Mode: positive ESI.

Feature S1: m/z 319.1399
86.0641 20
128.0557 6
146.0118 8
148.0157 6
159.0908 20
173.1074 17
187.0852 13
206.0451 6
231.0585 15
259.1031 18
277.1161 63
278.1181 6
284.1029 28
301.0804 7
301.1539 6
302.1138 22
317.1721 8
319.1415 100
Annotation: Small ions: 173.1074 C11H13N2+, 159.0908 C10H11N2+. Retention 1.9 min.

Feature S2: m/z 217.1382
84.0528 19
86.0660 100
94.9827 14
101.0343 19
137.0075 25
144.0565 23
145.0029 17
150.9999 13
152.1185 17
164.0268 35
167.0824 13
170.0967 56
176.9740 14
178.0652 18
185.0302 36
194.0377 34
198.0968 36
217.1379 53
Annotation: No annotation. Retention 1.7 min.

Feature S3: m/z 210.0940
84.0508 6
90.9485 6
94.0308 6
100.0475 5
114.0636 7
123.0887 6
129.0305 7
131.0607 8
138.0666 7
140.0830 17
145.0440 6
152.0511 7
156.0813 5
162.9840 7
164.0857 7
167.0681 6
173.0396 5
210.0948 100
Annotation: No annotation. Retention 1.2 min.

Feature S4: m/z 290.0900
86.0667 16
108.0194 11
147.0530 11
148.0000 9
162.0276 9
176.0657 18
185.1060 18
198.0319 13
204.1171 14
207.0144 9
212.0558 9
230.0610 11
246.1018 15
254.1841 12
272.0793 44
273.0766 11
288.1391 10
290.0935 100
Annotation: Unknown. Retention 1.7 min.

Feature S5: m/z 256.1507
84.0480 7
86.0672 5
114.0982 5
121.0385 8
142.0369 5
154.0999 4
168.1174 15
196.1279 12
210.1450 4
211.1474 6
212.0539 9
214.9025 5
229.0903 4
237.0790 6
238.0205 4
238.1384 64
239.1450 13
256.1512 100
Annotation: Precursor loses H2O to 238.1384, C2H4O2 to 196.1279. Retention 2.4 min.

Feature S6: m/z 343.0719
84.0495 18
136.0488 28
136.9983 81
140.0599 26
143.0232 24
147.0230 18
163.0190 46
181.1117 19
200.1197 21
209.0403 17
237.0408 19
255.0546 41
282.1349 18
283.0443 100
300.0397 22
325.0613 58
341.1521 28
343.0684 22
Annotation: Unassigned. Retention 2.0 min.

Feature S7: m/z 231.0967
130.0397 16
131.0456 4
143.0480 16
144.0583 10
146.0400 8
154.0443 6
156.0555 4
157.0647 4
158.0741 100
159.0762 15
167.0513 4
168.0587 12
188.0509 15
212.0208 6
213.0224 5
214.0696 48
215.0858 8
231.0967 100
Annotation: Precursor loses NH3 to 214.0696. Small ions: 130.0397 C7H4N3+. Retention 1.8 min.

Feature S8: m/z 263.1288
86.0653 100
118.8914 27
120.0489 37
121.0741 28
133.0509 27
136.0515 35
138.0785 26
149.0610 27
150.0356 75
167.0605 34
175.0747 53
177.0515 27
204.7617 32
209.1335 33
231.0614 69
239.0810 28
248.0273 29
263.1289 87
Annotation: Ion formula probably C15H19O4+. Much of the strong signal is not assigned to this ion. Retention 1.3 min.

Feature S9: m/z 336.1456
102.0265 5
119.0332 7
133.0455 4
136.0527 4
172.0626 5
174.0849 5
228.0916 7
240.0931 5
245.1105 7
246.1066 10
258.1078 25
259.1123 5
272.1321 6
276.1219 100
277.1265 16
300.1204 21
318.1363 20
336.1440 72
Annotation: Ion formula probably C17H22NO6+. Estimated probability 0.60. Retention 1.4 min.
Assigned peaks: 336.1440 = C17H22NO6+ precursor; 276.1219 = C15H18NO4+ loss of C2H4O2; 119.0332 = C4H7O4+

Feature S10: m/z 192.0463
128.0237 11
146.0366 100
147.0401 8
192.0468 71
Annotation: Ranked ion formulas (unconfirmed): C10H7FNO2+, score 0.34. Retention 2.1 min.

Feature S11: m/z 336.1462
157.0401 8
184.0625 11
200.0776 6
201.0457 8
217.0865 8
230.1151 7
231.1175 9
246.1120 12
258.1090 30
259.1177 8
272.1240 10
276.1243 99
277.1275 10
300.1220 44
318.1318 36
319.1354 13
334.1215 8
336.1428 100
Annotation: Ion formula probably C17H22NO6+. Estimated probability 0.59. Retention 1.4 min.
Assigned peaks: 336.1428 = C17H22NO6+ precursor; 318.1318 = C17H20NO5+ loss of H2O; 300.1220 = C17H18NO4+ loss of 2 H2O; 276.1243 = C15H18NO4+ loss of C2H4O2; 259.1177 = C12H19O6+ loss of C5H3N; 258.1090 = C12H18O6+•; 246.1120 = C14H16NO3+ loss of C3H6O3; 217.0865 = C13H13O3+ loss of C4H9NO3

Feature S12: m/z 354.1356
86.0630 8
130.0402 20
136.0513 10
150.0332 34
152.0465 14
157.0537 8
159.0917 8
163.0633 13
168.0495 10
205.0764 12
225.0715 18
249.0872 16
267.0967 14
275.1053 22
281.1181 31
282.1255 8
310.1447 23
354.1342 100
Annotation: Precursor loses CO2 to 310.1447. Small ions: 159.0917 C10H11N2+. Retention 2.4 min.

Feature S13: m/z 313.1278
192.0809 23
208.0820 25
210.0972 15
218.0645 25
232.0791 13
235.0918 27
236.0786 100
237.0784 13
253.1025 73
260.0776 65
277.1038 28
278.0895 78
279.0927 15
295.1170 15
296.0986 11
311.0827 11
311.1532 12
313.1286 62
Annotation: Precursor loses NH3 to 296.0986, H2O + NH3 to 278.0895. Retention 1.7 min.

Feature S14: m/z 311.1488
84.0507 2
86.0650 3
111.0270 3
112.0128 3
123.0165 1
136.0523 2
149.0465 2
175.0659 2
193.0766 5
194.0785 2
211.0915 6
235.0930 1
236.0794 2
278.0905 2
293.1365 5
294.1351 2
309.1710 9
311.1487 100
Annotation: Precursor loses H2O to 293.1365. Retention 2.2 min.

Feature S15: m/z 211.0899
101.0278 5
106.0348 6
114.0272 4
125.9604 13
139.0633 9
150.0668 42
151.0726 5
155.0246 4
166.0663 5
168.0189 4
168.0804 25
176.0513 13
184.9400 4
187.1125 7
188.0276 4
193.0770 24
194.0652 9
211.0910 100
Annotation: Precursor loses H2O + NH3 to 176.0513, CH3NO to 166.0663. Retention 1.9 min.

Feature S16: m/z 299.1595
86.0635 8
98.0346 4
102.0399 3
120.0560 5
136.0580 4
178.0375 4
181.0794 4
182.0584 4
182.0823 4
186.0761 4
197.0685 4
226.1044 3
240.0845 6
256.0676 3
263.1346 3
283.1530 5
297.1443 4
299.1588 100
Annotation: Ion formula probably C18H23N2S+. Retention 1.9 min.

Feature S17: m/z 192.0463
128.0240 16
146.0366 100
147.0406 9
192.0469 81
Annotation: Ranked ion formulas (unconfirmed): C10H7FNO2+, score 0.26. Retention 2.1 min.

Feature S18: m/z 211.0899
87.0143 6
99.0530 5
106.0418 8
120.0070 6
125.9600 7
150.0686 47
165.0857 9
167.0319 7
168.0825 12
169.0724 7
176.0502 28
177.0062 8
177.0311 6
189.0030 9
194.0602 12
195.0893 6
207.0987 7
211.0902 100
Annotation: Precursor loses HNCO to 168.0825. Retention 1.8 min.

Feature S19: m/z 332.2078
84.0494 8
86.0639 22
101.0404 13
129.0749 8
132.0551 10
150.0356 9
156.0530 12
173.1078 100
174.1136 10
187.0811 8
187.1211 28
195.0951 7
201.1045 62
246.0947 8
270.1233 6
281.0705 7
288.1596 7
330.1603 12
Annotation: Small ions: 132.0551 C7H6N3+. Retention 2.0 min.

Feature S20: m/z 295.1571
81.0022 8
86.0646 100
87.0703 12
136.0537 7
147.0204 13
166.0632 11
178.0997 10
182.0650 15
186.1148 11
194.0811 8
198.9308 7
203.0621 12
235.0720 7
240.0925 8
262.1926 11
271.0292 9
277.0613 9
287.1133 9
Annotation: Unknown. Retention 1.4 min.

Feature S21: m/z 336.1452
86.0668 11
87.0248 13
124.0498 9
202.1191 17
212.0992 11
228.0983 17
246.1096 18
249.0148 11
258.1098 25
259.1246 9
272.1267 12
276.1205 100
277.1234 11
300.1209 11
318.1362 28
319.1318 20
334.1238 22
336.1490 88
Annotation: Precursor loses CH2O2 + H2O to 272.1267. Small ions: 124.0498 C5H6N3O+. Retention 1.4 min.

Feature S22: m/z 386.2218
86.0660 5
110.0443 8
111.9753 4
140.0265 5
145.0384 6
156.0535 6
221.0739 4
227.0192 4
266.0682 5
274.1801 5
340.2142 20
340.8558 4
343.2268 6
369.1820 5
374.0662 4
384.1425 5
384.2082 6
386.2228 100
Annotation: Precursor loses CH2O2 to 340.2142. Retention 1.8 min.

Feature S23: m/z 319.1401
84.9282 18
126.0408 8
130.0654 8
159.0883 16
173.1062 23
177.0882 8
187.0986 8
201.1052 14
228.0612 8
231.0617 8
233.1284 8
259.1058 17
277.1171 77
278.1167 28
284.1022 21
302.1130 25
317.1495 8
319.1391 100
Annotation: Precursor loses NH3 to 302.1130, H2O + NH3 to 284.1022. Small ions: 130.0654 C9H8N+. Retention 1.9 min.

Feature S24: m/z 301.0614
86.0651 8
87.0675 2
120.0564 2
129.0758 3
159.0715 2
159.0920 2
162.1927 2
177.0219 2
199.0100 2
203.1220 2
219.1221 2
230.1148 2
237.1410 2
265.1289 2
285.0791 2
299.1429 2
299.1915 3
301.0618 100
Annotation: Unassigned. Retention 2.2 min.

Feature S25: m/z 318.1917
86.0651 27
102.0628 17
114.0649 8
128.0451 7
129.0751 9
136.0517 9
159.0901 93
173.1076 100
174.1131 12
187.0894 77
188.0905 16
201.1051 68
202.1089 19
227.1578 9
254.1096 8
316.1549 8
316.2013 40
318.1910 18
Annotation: Small ions: 173.1076 C11H13N2+. Retention 2.0 min.

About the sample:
Species: Homo sapiens
Acquired on: maXis
This injection: material: feces on swab; treatment: storage in 100% ethanol
Title: 20200205 FecalKit LCMS Evaluation
Repository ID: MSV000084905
